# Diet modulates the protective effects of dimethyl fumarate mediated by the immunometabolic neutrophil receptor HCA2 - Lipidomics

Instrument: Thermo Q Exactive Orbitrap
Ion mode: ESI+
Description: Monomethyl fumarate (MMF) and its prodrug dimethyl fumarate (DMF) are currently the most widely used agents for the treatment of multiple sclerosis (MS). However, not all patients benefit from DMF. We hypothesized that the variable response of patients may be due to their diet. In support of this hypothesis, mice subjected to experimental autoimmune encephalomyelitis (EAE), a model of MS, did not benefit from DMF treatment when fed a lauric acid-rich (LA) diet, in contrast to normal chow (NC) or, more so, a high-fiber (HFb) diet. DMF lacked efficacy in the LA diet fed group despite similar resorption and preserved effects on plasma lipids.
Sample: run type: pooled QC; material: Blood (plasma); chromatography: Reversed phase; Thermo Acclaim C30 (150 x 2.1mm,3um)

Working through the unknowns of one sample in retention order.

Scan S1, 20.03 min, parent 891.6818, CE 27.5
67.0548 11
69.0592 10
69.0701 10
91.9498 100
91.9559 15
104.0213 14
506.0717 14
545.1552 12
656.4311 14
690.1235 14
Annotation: Tentative composition C55H96KO6+. Another ion of the same compound would help confirm this. Some main peaks are unassigned, so the spectrum may be mixed.

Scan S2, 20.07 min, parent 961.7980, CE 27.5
67.0547 29 C5H7+
81.0702 34 C6H9+
91.9522 100
95.0861 26 C7H11+
121.1014 36 C9H13+
123.8742 24
133.1018 20 C10H13+
184.9039 20
294.2211 20 C21H28N+
443.8969 22
462.4066 23
779.6251 29 C50H83O6+
876.7148 34 C56H94NO6+ (loss of C5H11N)
Annotation: Tentative composition C61H105N2O6+. Another ion of the same compound would help confirm this.

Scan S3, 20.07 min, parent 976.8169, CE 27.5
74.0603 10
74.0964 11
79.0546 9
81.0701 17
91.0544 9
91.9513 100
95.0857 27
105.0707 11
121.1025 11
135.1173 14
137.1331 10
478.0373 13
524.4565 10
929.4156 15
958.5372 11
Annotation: Fragments with one fitting formula: 137.1331 C10H17+, 135.1173 C10H15+, 121.1025 C9H13+, 105.0707 C8H9+, 95.0857 C7H11+, 91.0544 C7H7+, 81.0701 C6H9+, 79.0546 C6H7+, 74.0964 C4H12N+, 74.0603 C3H8NO+.

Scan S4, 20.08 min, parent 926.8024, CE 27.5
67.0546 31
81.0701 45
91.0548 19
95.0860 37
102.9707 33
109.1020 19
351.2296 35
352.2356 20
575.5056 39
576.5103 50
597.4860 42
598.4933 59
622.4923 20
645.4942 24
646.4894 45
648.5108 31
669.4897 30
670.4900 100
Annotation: Tentative composition C59H106NO6+. What was isolated is the M+2 isotope of that ion. The spectrum may be mixed.

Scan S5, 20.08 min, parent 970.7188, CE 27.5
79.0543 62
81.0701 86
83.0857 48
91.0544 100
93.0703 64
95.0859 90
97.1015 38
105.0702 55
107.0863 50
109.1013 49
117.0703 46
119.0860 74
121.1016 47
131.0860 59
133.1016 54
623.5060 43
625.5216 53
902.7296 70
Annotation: Fragments with one fitting formula: 133.1016 C10H13+, 131.0860 C10H11+, 121.1016 C9H13+, 119.0860 C9H11+, 117.0703 C9H9+, 109.1013 C8H13+, 107.0863 C8H11+, 105.0702 C8H9+, 97.1015 C7H13+, 95.0859 C7H11+, 93.0703 C7H9+, 91.0544 C7H7+, 83.0857 C6H11+, 81.0701 C6H9+, 79.0543 C6H7+. The spectrum may be mixed.

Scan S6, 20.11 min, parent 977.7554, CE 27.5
81.0700 7 C6H9+
91.9535 10
93.0705 6 C7H9+
95.0857 9 C7H11+
105.0704 4 C8H9+
121.1020 4 C9H13+
135.1178 3 C10H15+
351.2333 4
627.5398 4 C41H71O4+
645.4917 5
647.5038 8
649.5192 15
669.4893 4
671.5060 11
673.5176 7
695.5067 6
697.5201 7
977.7603 100 precursor
Annotation: Tentative composition C63H102NaO6+.

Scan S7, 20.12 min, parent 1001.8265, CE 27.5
79.0546 33 C6H7+
81.0703 100 C6H9+
91.0548 46 C7H7+
91.9510 71
93.0703 42 C7H9+
95.0859 44 C7H11+
96.0893 29
105.0704 38 C8H9+
107.0861 39 C8H11+
109.1018 28 C8H13+
117.0703 21 C9H9+
119.0861 53 C9H11+
121.1017 44 C9H13+
123.1170 21 C9H15+
131.0859 34 C10H11+
133.1014 23 C10H13+
671.5024 24
673.5118 21 C44H67NO4+•
Annotation: Tentative composition C64H109N2O6+. Another ion of the same compound would help confirm this.

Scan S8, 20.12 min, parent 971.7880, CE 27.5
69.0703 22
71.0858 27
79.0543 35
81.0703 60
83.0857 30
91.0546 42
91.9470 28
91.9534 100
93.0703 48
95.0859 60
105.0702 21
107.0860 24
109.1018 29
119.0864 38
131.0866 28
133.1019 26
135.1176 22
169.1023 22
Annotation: Fragments with one fitting formula: 169.1023 C13H13+, 135.1176 C10H15+, 133.1019 C10H13+, 131.0866 C10H11+, 119.0864 C9H11+, 109.1018 C8H13+, 107.0860 C8H11+, 105.0702 C8H9+, 95.0859 C7H11+, 93.0703 C7H9+, 91.0546 C7H7+, 83.0857 C6H11+, 81.0703 C6H9+, 79.0543 C6H7+, 71.0858 C5H11+, 69.0703 C5H9+.
